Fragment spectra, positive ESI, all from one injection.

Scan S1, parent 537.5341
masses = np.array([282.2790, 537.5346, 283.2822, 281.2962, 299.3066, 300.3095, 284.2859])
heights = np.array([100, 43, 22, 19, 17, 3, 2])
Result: Tentatively N-[2-(hexadecanoylamino)ethyl]hexadecanamide, CCCCCCCCCCCCCCCC(=O)NCCNC(=O)CCCCCCCCCCCCCCC or a related isomer (C34H68N2O2, [M+H]+). tR 626 s.
Chance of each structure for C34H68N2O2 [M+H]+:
  N-[2-(hexadecanoylamino)ethyl]hexadecanamide, CCCCCCCCCCCCCCCC(=O)NCCNC(=O)CCCCCCCCCCCCCCC (68%)
  something else (32%)
Peak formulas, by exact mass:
  537.5346 = C34H69N2O2+ (precursor)
  299.3066 = C18H39N2O+
  282.2790 = C18H36NO+
  281.2962 = C18H37N2+

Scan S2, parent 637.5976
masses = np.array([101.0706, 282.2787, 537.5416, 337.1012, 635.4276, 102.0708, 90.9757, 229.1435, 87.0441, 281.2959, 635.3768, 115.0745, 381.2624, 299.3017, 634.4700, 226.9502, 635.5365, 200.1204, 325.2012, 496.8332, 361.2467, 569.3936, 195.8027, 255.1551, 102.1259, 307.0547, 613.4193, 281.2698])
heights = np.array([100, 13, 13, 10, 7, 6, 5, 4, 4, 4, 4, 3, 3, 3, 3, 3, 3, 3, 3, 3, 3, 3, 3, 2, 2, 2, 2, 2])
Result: Reads as inorganic or metal-containing ion. A better scan would help confirm this. tR 627 s.

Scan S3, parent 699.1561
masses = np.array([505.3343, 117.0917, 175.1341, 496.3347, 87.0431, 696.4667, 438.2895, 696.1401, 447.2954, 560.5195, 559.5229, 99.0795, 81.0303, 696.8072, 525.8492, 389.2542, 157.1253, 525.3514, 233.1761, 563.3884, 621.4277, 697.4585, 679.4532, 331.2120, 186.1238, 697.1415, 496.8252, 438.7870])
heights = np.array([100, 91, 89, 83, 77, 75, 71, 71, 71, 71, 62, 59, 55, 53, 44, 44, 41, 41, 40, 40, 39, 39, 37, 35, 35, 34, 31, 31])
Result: Small ions: 117.0917 C6H13O2+, 87.0431 C4H7O2+. tR 630 s.

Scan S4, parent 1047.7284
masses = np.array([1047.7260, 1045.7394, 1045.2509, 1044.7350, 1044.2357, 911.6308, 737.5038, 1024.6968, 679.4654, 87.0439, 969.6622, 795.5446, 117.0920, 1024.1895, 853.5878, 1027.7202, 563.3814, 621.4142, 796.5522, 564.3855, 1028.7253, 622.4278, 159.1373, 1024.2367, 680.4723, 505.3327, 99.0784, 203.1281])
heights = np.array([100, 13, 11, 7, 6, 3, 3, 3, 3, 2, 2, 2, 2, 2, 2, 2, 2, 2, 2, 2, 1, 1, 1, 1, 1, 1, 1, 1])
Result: Neutral losses: HF to 1027.7202. Small ions: 87.0439 C4H7O2+. tR 631 s.

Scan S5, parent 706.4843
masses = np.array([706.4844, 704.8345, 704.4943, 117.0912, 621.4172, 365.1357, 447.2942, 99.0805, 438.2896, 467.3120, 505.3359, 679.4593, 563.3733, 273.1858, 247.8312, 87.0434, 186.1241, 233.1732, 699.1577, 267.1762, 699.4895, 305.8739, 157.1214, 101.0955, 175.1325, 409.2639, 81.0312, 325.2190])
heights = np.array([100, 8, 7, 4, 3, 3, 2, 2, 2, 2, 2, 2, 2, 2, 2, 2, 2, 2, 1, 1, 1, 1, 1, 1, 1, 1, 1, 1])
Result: Small ions: 117.0912 C6H13O2+, 99.0805 C6H11O+, 87.0434 C4H7O2+. tR 631 s.

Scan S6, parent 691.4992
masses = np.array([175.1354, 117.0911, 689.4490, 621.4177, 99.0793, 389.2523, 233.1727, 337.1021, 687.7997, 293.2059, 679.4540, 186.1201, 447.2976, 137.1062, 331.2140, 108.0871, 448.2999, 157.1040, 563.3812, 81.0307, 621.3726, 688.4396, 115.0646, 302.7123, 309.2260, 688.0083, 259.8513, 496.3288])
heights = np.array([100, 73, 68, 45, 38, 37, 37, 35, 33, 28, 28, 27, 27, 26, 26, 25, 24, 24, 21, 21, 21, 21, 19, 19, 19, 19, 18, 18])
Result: Small ions: 137.1062 C8H13N2+, 117.0911 C6H13O2+. tR 635 s.

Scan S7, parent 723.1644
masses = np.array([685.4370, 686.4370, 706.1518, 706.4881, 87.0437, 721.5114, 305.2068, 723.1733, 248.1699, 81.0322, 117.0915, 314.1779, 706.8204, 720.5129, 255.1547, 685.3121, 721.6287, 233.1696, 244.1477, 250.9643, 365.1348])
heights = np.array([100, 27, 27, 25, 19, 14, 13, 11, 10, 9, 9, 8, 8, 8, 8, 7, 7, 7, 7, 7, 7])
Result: Small ions: 117.0915 C6H13O2+, 87.0437 C4H7O2+. tR 637 s.

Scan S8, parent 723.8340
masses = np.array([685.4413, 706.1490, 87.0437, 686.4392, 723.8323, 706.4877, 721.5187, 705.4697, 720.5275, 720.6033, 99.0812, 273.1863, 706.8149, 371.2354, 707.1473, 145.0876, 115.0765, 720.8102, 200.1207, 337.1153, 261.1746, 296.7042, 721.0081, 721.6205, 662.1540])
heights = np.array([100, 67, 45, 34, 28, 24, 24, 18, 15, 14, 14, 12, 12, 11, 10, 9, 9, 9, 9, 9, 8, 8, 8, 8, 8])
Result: Small ions: 99.0812 C6H11O+, 87.0437 C4H7O2+. tR 638 s.

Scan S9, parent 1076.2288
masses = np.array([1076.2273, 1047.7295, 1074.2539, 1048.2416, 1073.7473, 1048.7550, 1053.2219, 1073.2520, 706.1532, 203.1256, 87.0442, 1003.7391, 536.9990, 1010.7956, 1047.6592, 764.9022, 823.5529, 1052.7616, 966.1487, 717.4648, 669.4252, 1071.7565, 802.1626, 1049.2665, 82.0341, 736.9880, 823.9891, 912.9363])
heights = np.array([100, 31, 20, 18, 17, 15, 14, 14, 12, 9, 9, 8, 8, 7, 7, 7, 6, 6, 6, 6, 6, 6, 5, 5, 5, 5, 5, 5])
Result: Small ions: 87.0442 C4H7O2+. tR 638 s.

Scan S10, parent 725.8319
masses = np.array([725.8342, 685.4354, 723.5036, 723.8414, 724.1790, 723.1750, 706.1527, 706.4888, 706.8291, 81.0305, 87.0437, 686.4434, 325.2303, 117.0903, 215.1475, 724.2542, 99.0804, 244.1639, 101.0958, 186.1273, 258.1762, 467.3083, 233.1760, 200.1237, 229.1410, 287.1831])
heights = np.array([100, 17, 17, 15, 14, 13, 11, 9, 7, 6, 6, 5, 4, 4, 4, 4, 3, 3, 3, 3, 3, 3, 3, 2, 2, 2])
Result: Small ions: 99.0804 C6H11O+, 87.0437 C4H7O2+. tR 643 s.

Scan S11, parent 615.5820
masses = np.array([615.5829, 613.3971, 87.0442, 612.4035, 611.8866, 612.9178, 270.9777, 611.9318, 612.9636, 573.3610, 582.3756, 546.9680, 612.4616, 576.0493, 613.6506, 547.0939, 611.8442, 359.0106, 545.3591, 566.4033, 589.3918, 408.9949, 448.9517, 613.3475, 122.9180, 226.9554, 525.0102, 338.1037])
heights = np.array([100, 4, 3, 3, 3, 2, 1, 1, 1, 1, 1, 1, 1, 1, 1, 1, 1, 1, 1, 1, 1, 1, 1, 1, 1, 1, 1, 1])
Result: Best ion formula, uncertain: C38H76N2NaO2+. Another ion of the same compound would help confirm this. tR 649 s.

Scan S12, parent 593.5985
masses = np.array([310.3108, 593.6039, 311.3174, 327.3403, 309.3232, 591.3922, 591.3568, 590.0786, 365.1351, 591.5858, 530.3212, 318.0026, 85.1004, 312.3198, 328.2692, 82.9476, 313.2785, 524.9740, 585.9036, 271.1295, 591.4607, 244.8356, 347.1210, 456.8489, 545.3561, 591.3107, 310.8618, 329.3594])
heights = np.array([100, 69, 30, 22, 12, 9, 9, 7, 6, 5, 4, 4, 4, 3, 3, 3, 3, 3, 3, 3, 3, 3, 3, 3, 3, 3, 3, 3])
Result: Tentative formulas, best first: C38H77N2O2+ (score 0.19, explains 31%). tR 651 s.

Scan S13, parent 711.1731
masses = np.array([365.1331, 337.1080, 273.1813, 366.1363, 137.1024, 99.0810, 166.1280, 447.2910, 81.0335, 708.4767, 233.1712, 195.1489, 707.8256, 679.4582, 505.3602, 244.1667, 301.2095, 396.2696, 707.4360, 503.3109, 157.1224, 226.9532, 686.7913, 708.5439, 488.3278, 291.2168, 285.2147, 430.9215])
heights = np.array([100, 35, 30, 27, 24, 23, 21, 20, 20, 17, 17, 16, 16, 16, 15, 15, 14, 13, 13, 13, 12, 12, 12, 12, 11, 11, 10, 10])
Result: Small ions: 157.1224 C9H17O2+, 99.0810 C6H11O+, 81.0335 C5H5O+. tR 655 s.

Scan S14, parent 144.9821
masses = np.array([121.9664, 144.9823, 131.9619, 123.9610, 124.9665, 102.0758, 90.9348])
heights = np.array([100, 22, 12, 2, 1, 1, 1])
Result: Reads as inorganic or metal-containing ion. tR 660 s.

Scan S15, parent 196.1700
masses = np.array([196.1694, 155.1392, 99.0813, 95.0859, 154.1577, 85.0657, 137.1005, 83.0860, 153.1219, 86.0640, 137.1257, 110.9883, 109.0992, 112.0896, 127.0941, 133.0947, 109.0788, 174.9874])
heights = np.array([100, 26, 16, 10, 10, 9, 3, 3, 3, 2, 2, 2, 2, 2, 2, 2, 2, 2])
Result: Composition C12H22NO+; not identified further. A better scan would help confirm this. tR 662 s.

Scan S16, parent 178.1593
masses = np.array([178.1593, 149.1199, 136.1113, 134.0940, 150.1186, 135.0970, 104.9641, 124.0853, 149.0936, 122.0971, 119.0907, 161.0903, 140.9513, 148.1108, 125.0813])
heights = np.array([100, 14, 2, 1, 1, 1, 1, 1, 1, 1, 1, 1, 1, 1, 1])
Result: Likely formula C12H19N ([M+H]+, ion C12H20N+). A better scan would help confirm this. tR 663 s.
Peak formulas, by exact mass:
  178.1593 = C12H20N+ (precursor)
  149.1199 = C10H15N+•
  136.1113 = C9H14N+ loss of C3H6
  122.0971 = C8H12N+ loss of C4H8

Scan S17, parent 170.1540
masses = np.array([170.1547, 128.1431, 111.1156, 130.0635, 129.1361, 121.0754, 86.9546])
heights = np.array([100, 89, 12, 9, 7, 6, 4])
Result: Likely formula C10H19NO ([M+H]+, ion C10H20NO+). A better scan would help confirm this. tR 664 s.
Peak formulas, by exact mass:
  170.1547 = C10H20NO+ (precursor)
  128.1431 = C8H18N+ loss of C2H2O

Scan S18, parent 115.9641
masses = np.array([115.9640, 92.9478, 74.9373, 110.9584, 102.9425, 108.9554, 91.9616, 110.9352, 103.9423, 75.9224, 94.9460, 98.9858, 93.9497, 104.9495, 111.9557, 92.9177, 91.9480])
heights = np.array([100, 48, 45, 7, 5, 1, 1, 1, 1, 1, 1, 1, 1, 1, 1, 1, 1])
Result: Reads as inorganic or metal-containing ion. tR 665 s.

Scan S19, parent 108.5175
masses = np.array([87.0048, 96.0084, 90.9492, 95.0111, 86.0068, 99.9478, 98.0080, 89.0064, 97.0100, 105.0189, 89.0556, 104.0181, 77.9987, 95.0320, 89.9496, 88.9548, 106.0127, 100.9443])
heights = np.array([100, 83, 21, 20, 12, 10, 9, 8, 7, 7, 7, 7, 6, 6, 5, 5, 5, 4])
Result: Unassigned. tR 666 s.

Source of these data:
Organism or sample type: Homo sapiens
Instrument: maXis
Run details: material: feces
Data set: Danone fermentation study
MassIVE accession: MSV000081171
